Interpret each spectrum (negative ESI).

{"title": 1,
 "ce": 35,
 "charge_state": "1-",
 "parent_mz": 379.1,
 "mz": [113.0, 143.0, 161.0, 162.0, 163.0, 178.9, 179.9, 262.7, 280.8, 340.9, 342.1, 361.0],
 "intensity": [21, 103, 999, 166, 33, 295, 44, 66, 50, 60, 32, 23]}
Likely inorganic or metal-containing ion. (p = 0.65). Retention time: 17.3 min.

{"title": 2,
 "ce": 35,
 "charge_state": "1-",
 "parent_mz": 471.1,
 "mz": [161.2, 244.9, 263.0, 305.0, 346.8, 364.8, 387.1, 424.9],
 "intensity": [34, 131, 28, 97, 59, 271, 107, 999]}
Likely inorganic or metal-containing ion. (p = 0.65). Retention time: 18.0 min.

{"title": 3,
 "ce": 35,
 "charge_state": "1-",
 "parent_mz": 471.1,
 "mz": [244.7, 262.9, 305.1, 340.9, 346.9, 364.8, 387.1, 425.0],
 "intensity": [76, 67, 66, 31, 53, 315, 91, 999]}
Likely inorganic or metal-containing ion. (p = 0.65). Retention time: 18.4 min.

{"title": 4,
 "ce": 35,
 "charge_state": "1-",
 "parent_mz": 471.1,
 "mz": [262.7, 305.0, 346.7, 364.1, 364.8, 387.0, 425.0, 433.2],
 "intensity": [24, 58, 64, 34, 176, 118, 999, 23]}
Likely inorganic or metal-containing ion. (p = 0.65). Retention time: 18.5 min.

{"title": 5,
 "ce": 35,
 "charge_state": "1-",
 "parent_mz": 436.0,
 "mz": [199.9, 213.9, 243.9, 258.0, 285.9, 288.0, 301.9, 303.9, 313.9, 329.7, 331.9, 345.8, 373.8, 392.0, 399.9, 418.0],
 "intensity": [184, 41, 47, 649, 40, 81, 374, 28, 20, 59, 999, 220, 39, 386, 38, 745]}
Likely inorganic or metal-containing ion. (p = 0.65). Retention time: 18.7 min.

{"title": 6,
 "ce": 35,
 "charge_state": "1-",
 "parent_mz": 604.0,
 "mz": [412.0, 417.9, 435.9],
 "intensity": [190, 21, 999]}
Likely inorganic or metal-containing ion. (p = 0.65). Retention time: 18.7 min.

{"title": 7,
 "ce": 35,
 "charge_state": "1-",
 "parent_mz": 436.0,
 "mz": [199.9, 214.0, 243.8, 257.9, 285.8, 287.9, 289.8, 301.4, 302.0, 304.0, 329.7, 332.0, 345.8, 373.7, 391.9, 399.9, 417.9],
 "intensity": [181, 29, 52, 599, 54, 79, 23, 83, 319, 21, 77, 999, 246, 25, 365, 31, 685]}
Likely inorganic or metal-containing ion. (p = 0.65). Retention time: 18.8 min.

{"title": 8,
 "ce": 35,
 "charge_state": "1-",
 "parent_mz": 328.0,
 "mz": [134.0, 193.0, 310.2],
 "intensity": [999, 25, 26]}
Likely inorganic or metal-containing ion. (p = 0.65). Retention time: 19.0 min.

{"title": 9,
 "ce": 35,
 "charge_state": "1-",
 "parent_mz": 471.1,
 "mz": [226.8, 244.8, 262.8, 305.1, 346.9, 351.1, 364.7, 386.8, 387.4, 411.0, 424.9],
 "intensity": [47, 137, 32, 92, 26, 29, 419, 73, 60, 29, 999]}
Likely inorganic or metal-containing ion. (p = 0.65). Retention time: 19.9 min.

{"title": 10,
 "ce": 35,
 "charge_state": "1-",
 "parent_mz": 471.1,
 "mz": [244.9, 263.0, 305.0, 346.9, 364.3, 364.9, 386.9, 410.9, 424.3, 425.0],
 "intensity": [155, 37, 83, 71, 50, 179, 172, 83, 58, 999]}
Likely inorganic or metal-containing ion. (p = 0.65). Retention time: 20.3 min.

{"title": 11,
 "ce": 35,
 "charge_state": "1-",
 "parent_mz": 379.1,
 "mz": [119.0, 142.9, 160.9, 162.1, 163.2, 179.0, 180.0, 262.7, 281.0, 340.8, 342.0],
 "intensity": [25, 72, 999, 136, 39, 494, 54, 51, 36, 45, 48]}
Likely inorganic or metal-containing ion. (p = 0.65). Retention time: 20.4 min.

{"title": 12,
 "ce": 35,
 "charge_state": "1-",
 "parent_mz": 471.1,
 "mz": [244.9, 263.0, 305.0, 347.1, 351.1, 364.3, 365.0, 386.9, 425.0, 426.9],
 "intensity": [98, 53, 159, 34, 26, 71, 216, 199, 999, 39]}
Likely inorganic or metal-containing ion. (p = 0.65). Retention time: 20.7 min.

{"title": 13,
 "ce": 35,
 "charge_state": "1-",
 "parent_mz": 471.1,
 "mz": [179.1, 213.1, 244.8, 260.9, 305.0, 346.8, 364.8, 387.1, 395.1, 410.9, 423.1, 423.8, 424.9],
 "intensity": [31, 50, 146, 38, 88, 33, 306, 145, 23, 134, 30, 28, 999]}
Likely inorganic or metal-containing ion. (p = 0.65). Retention time: 21.5 min.

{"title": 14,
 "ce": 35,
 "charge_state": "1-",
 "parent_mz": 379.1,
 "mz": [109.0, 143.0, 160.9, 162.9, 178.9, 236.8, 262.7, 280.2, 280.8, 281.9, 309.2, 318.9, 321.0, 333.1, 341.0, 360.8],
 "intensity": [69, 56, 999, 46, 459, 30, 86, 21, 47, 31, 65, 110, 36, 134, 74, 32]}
Likely inorganic or metal-containing ion. (p = 0.65). Retention time: 21.8 min.

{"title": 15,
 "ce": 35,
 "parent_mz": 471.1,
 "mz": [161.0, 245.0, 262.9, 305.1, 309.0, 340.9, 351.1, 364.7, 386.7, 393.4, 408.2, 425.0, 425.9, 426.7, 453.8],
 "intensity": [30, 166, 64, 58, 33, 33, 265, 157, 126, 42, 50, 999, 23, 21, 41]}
Likely inorganic or metal-containing ion. (p = 0.65). Retention time: 22.0 min.

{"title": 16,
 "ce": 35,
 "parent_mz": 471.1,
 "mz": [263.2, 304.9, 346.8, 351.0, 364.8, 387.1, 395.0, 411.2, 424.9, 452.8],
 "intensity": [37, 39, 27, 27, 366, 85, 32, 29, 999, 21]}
Likely inorganic or metal-containing ion. (p = 0.65). Retention time: 22.0 min.

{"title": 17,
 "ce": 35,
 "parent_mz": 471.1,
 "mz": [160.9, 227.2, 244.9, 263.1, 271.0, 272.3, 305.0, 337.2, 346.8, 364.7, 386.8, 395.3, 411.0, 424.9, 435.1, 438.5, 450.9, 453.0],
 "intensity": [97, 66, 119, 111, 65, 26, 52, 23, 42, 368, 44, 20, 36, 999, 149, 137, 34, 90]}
Likely inorganic or metal-containing ion. (p = 0.65). Retention time: 22.6 min.

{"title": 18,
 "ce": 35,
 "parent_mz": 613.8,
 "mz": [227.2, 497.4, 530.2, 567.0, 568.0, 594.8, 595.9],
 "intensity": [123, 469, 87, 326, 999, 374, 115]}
Likely inorganic or metal-containing ion. (p = 0.65) The spectrum may be mixed. Retention time: 24.5 min.

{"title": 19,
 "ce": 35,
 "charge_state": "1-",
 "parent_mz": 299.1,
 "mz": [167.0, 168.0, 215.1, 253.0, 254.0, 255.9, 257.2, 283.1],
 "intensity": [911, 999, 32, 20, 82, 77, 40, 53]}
Likely inorganic or metal-containing ion. (p = 0.65). Retention time: 24.8 min.

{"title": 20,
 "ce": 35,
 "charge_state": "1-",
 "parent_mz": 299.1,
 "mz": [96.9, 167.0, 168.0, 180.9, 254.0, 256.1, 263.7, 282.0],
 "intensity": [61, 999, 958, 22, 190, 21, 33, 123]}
Likely inorganic or metal-containing ion. (p = 0.65). Retention time: 24.9 min.

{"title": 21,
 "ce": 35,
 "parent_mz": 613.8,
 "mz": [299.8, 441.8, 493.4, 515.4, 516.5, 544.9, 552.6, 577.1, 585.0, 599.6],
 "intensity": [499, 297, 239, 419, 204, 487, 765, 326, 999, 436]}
Likely inorganic or metal-containing ion. (p = 0.65) The spectrum may be mixed. Retention time: 25.1 min.

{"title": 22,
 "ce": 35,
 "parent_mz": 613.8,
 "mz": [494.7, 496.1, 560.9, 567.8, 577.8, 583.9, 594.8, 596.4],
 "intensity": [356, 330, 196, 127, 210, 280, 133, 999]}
Likely inorganic or metal-containing ion. (p = 0.65) The spectrum may be mixed. Retention time: 25.6 min.

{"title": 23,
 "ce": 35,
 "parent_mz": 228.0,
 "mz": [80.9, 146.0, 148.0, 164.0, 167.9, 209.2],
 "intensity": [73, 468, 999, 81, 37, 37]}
Likely inorganic or metal-containing ion. (p = 0.65). Retention time: 26.9 min.

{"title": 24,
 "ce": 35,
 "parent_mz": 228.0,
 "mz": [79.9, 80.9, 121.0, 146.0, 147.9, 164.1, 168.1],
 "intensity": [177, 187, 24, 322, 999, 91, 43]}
Likely inorganic or metal-containing ion. (p = 0.65). Retention time: 26.9 min.

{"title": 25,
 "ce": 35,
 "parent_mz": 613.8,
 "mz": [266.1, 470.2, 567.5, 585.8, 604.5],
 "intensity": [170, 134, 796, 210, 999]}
Likely inorganic or metal-containing ion. (p = 0.65) The spectrum may be mixed. Retention time: 46.8 min.

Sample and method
Listed for the study as a whole: food metagenome, blank sample
Acquired on: LTQ-FT (Thermo Fisher Scientific)
Sample metadata: organism: food metagenome; food: Liquid milk
Data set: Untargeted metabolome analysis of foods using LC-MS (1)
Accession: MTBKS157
